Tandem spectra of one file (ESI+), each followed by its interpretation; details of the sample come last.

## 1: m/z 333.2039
- strong (50-100%): 149.060 [C9H9O2+]
- medium (10-50%): 150.063, 333.204 [precursor]
- weak (0-10%): 105.034 [C7H5O+]
ID: Tentative composition C18H30NaO4+. This spectrum alone may not be enough to confirm it. (p = 0.67). Eluted at 5.2 min.

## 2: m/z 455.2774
- strong (50-100%): 155.011 [C3H8O5P+]
- medium (10-50%): 98.984 [H4O4P+], 173.021 [C3H10O6P+], 229.048 [C6H14O7P+]
- weak (0-10%): 57.034 [C3H5O+], 57.070 [C4H9+], 69.070 [C5H9+], 83.086 [C6H11+], 97.101 [C7H13+]
ID: Tentatively the lipid LPG O-15:1 (C21H43O8P, [M+H]+). (p = 0.51). Eluted at 5.1 min.

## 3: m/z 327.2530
- strong (50-100%): 67.055 [C5H7+], 81.070 [C6H9+], 93.070 [C7H9+], 95.086 [C7H11+], 109.101 [C8H13+], 121.101, 125.096 [C8H13O+], 133.101 [C10H13+], 147.117 [C11H15+], 165.128 [C11H17O+], 310.311
- medium (10-50%): 71.086 [C5H11+], 107.086 [C8H11+], 151.112 [C10H15O+]
ID: C19H35O4+; most likely C19H34O4 as [M+H]+. No structure assigned. Class: Fatty Acyls. (p = 0.80). Eluted at 5.3 min.

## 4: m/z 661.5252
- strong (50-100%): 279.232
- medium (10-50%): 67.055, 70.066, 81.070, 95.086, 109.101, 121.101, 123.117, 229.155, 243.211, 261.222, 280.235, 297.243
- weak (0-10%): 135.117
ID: Small ions: 135.117 C10H15+, 123.117 C9H15+, 109.101 C8H13+, 95.086 C7H11+, 81.070 C6H9+, 70.066 C4H8N+, 67.055 C5H7+. Eluted at 5.2 min.

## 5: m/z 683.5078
- strong (50-100%): 59.050 [C3H7O+], 89.060
- medium (10-50%): 57.070 [C4H9+], 69.070 [C5H9+], 73.029 [C3H5O2+], 81.070 [C6H9+], 87.044 [C4H7O2+], 103.075 [C5H11O2+], 107.086 [C8H11+], 133.086, 147.102 [C7H15O3+], 412.390, 683.508 [precursor]
- weak (0-10%): 105.070 [C8H9+]
ID: C37H72NaO9+; most likely C37H72O9 as [M+Na]+. No structure assigned. Another ion of the same compound would help confirm this. (p = 0.76). Eluted at 5.2 min.

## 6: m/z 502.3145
- strong (50-100%): 313.274 [C19H37O3+]
- medium (10-50%): 155.011 [C3H8O5P+], 314.277
- weak (0-10%): 57.070 [C4H9+], 71.086 [C5H11+], 81.070 [C6H9+], 85.101 [C6H13+], 95.086 [C7H11+], 98.984 [H4O4P+], 109.101 [C8H13+]
ID: Likely the lipid LPG 16:0 (C22H45O9P, [M+NH4]+). (p = 0.75). Eluted at 5.3 min.

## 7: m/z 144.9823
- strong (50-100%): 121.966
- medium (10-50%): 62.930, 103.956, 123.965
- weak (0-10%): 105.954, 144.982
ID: Likely inorganic or metal-containing ion. (p = 0.80). Eluted at 5.4 min.

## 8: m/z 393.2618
- strong (50-100%): 393.262 [precursor]
- medium (10-50%): 81.070 [C6H9+], 95.086 [C7H11+], 122.027
- weak (0-10%): 67.055 [C5H7+], 69.070 [C5H9+], 83.086 [C6H11+], 107.086 [C8H11+], 109.101 [C8H13+], 121.101, 123.117 [C9H15+], 135.117 [C10H15+], 149.024, 149.133 [C11H17+]
ID: Tentative composition C21H38NaO5+. This scan alone may not settle the call. (p = 0.74). Eluted at 5.2 min.

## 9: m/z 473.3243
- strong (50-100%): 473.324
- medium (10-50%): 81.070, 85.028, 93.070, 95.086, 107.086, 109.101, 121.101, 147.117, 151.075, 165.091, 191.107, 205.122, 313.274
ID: Small ions: 165.091 C10H13O2+, 147.117 C11H15+, 109.101 C8H13+, 107.086 C8H11+, 95.086 C7H11+, 93.070 C7H9+, 85.028 C4H5O2+, 81.070 C6H9+. Eluted at 5.4 min.

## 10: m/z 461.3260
- strong (50-100%): 151.076 [C9H11O2+]
- medium (10-50%): 81.070 [C6H9+], 95.086 [C7H11+], 107.086 [C8H11+], 121.101, 135.117 [C10H15+], 149.097 [C10H13O+], 152.079, 191.107 [C12H15O2+], 205.123 [C13H17O2+]
- weak (0-10%): 109.101 [C8H13+], 123.117 [C9H15+], 175.112 [C12H15O+], 189.128 [C13H17O+]
ID: C28H45O5+; most likely C28H44O5 as [M+H]+. No structure assigned. Class: Prenol lipids. (p = 0.81). Eluted at 5.2 min.

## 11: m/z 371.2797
- strong (50-100%): 67.055 [C5H7+], 71.086 [C5H11+], 81.070 [C6H9+], 95.086 [C7H11+], 99.081 [C6H11O+], 109.101 [C8H13+], 135.117 [C10H15+], 279.232 [C18H31O2+ loss of C3H8O3], 353.269 [C21H37O4+ loss of H2O]
- medium (10-50%): 69.070 [C5H9+], 97.101 [C7H13+], 107.086 [C8H11+], 147.117 [C11H15+], 261.222 [C18H29O+]
ID: C21H39O5+; most likely C21H38O5 as [M+H]+. No structure assigned. (p = 0.71). Eluted at 5.2 min.

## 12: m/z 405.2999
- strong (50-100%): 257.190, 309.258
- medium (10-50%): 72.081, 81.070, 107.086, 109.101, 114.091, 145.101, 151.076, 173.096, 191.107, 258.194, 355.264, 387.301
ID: Small ions: 151.076 C9H11O2+, 145.101 C11H13+, 114.091 C6H12NO+, 109.101 C8H13+, 107.086 C8H11+, 81.070 C6H9+, 72.081 C4H10N+. Eluted at 5.3 min.

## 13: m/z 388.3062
- strong (50-100%): 67.055 [C5H7+], 71.086 [C5H11+], 81.070 [C6H9+], 95.086 [C7H11+], 99.081 [C6H11O+], 109.101 [C8H13+], 147.117 [C11H15+], 261.222 [C18H29O+], 279.232 [C18H31O2+], 353.269 [C21H37O4+ loss of H2O + NH3]
- medium (10-50%): 93.070 [C7H9+], 107.086 [C8H11+], 135.117 [C10H15+], 229.144 [C12H21O4+]
ID: C21H42NO5+; most likely C21H38O5 as [M+NH4]+. No structure assigned. (p = 0.98). Eluted at 5.3 min.

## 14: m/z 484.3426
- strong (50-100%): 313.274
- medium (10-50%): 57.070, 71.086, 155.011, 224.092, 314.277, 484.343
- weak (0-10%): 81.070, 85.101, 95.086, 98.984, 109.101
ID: Tentative formulas, best first: C30H46NO4+, score 0.78. If C30H46NO4+: assigned ions: 313.274 C19H37O3+, 224.092 C11H14NO4+, 109.101 C8H13+, 95.086 C7H11+, 85.101 C6H13+, 81.070 C6H9+, 71.086 C5H11+, 57.070 C4H9+. Eluted at 5.4 min.

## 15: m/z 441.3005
- strong (50-100%): 81.070 [C6H9+]
- medium (10-50%): 69.070 [C5H9+], 93.070 [C7H9+], 95.086 [C7H11+], 107.086 [C8H11+], 109.101 [C8H13+], 181.050 [C9H9O4+], 195.065 [C10H11O4+], 199.060, 223.097 [C12H15O4+], 237.112 [C13H17O4+], 249.112 [C14H17O4+], 305.175 [C18H25O4+], 441.300 [precursor]
ID: C28H41O4+; most likely C28H40O4 as [M+H]+. No structure assigned. (p = 0.89). Eluted at 5.3 min.
Ranked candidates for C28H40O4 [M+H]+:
  CC(C)=CCCC(C)=CCC1(CC=C(C)C)C(=O)C(CC=C(C)C)=C(O)C(C(=O)O)=C1C (5%)
  CC(=O)C1=C(O)C2(CC=C(C)C)CC(CC=C(C)C)C(C)(C)C(CC=C(C)C)(C1=O)C2=O (4%)
  CC(C)=CCC(=O)C1=C(O)C2(C)CC(CC=C(C)C)C(C)(C)C(CC=C(C)C)(C1=O)C2=O (4%)
  CC(=O)c1c(O)cc(OCC=C(C)CCC=C(C)C)c(CC=C(C)CCC=C(C)C)c1O (3%)
  other (84%)

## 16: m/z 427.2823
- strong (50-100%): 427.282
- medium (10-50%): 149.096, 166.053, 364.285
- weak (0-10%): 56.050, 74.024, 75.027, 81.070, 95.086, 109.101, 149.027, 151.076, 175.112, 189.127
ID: Tentative composition C25H40NaO4+. This scan alone may not settle the call. Eluted at 5.3 min.

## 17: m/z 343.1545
- strong (50-100%): 71.086 [C5H11+], 105.034 [C7H5O+], 163.076 [C10H11O2+]
- medium (10-50%): 81.070 [C6H9+], 97.101 [C7H13+], 99.081 [C6H11O+], 107.086 [C8H11+], 125.096 [C8H13O+], 151.112 [C10H15O+], 203.128, 259.206, 277.217, 291.232, 309.243
ID: C20H23O5+; most likely C20H22O5 as [M+H]+. No structure assigned. Class: Benzene and substituted derivatives. (p = 0.82). Eluted at 5.2 min.
Ranked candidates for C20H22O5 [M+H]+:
  Di(propylene glycol) dibenzoate, CC(COCC(C)OC(=O)c1ccccc1)OC(=O)c1ccccc1 (25%)
  2-(2-benzoyloxypropoxy)propyl benzoate, CC(COC(=O)c1ccccc1)OCC(C)OC(=O)c1ccccc1 (12%)
  1-(1-benzoyloxypropoxy)propyl benzoate, CCC(OC(=O)c1ccccc1)OC(CC)OC(=O)c1ccccc1 (11%)
  3-(3-benzoyloxypropoxy)propyl benzoate, O=C(OCCCOCCCOC(=O)c1ccccc1)c1ccccc1 (11%)
  2-(1-benzoyloxypropan-2-yloxy)propyl benzoate, CC(COC(=O)c1ccccc1)OC(C)COC(=O)c1ccccc1 (5%)
  other (36%)

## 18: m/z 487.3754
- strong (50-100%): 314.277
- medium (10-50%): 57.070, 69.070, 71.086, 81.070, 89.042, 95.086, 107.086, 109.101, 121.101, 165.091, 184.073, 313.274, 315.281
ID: Small ions: 165.091 C10H13O2+, 109.101 C8H13+, 107.086 C8H11+, 95.086 C7H11+, 81.070 C6H9+, 71.086 C5H11+, 69.070 C5H9+, 57.070 C4H9+. Eluted at 5.2 min.

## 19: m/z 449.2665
- strong (50-100%): 81.070 [C6H9+], 85.029 [C4H5O2+], 137.000 [C3H6O4P+], 155.011 [C3H8O5P+]
- medium (10-50%): 57.070 [C4H9+], 60.081, 69.070 [C5H9+], 95.086 [C7H11+], 98.984 [H4O4P+], 109.101 [C8H13+], 149.096 [C10H13O+], 189.128 [C13H17O+], 190.131, 313.274 [C19H37O3+]
ID: Tentative composition C22H42O7P+. Another ion of the same compound would help confirm this. (p = 0.70). Eluted at 5.3 min.

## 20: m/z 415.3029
- strong (50-100%): 415.303 [precursor]
- medium (10-50%): 81.070 [C6H9+], 115.037 [C3H8NaO3+], 135.117 [C10H15+], 167.070
- weak (0-10%): 85.065 [C5H9O+], 93.070 [C7H9+], 95.086 [C7H11+], 107.086 [C8H11+], 109.101 [C8H13+], 119.086 [C9H11+], 121.101, 127.076 [C7H11O2+], 133.101 [C10H13+]
ID: C21H44NaO6+; most likely C21H44O6 as [M+Na]+. No structure assigned. This scan alone may not settle the call. (p = 0.88). Eluted at 5.3 min.

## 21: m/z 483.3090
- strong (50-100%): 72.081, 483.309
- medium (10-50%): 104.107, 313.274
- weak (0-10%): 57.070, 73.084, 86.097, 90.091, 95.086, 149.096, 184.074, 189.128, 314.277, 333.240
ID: Tentative composition C28H44NaO5+. This scan alone may not settle the call. Eluted at 5.1 min.

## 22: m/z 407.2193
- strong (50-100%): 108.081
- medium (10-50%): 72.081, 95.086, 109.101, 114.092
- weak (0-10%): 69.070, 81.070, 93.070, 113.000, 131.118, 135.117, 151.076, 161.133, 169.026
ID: Small ions: 161.133 C12H17+, 151.076 C9H11O2+, 135.117 C10H15+, 131.118 C6H15N2O+, 114.092 C6H12NO+, 109.101 C8H13+, 108.081 C7H10N+, 95.086 C7H11+, 93.070 C7H9+, 81.070 C6H9+, 72.081 C4H10N+, 69.070 C5H9+. Eluted at 5.1 min.

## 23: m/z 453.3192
- strong (50-100%): 115.037 [C3H8NaO3+], 453.319 [precursor]
- weak (0-10%): 361.272 [C21H38NaO3+ loss of C3H8O3]
ID: C24H46NaO6+; most likely C24H46O6 as [M+Na]+. No structure assigned. (p = 0.71). Eluted at 5.4 min.

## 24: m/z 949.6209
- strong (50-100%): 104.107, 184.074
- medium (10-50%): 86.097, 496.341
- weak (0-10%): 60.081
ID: Small ions: 104.107 C5H14NO+, 86.097 C5H12N+, 60.081 C3H10N+. Eluted at 5.1 min.

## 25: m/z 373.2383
- strong (50-100%): 151.076 [C9H11O2+], 191.107 [C12H15O2+]
- medium (10-50%): 81.070 [C6H9+], 95.086 [C7H11+], 121.101, 161.133 [C12H17+], 231.138 [C15H19O2+], 275.201 [C18H27O2+ loss of C5H6O2], 293.211 [C18H29O3+ loss of C5H4O]
- weak (0-10%): 97.101 [C7H13+], 107.086 [C8H11+], 163.076 [C10H11O2+], 177.091 [C11H13O2+], 235.170 [C15H23O2+]
ID: C23H33O4+; most likely C23H32O4 as [M+H]+. No structure assigned. (p = 0.82). Eluted at 5.3 min.
Ranked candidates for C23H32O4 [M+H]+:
  9'-carboxy-gamma-tocotrienol, CC(=CCCC1(C)CCc2cc(O)c(C)c(C)c2O1)CCC=C(C)C(=O)O (18%)
  COc1cc(C)c2c(c1)CCC(C)(CCC=C(C)CC=CC(C)C(=O)O)O2 (11%)
  COC(=O)C(C)=CCCC(C)=CCCC1(C)CCc2cc(O)cc(C)c2O1 (4%)
  other (67%)

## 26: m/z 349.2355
- strong (50-100%): 349.235 [precursor]
- weak (0-10%): 69.070 [C5H9+], 79.054 [C6H7+], 81.070 [C6H9+], 93.070 [C7H9+], 95.086 [C7H11+], 107.085 [C8H11+], 109.101 [C8H13+], 121.101, 123.081 [C8H11O+], 135.117 [C10H15+], 221.115 [C11H18NaO3+], 239.126 [C11H20NaO4+], 293.139
ID: Tentative composition C19H34NaO4+. This scan alone may not settle the call. (p = 0.81). Eluted at 5.3 min.

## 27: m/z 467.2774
- strong (50-100%): 155.011 [C3H8O5P+], 313.274 [C19H37O3+]
- medium (10-50%): 57.070 [C4H9+], 71.086 [C5H11+], 81.070 [C6H9+], 85.101 [C6H13+], 95.086 [C7H11+], 98.984 [H4O4P+], 109.101 [C8H13+], 136.043, 314.277
- weak (0-10%): 69.070 [C5H9+], 83.086 [C6H11+], 327.290 [C20H39O3+]
ID: Tentative composition C22H44O8P+. (p = 0.68). Eluted at 5.3 min.

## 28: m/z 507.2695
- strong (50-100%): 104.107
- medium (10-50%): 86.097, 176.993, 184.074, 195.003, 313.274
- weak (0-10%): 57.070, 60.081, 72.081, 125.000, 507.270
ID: Small ions: 104.107 C5H14NO+, 86.097 C5H12N+, 72.081 C4H10N+. Eluted at 5.3 min.

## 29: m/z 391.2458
- strong (50-100%): 391.246 [precursor]
- medium (10-50%): 149.024 [C8H5O3+]
- weak (0-10%): 57.070 [C4H9+], 67.055 [C5H7+], 71.086 [C5H11+], 81.070 [C6H9+], 93.070 [C7H9+], 95.086 [C7H11+], 109.101 [C8H13+], 121.101, 150.027, 167.034 [C8H7O4+], 167.071 [C9H11O3+], 374.269
ID: Tentative composition C21H36NaO5+. (p = 0.78). Eluted at 5.1 min.

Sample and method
Organism or sample type: Mus musculus
MS platform: Q Exactive
Material: feces
Method: C18 positive mode DDA Q Exactive
Project: Maternal Infant Mouse Antibiotics
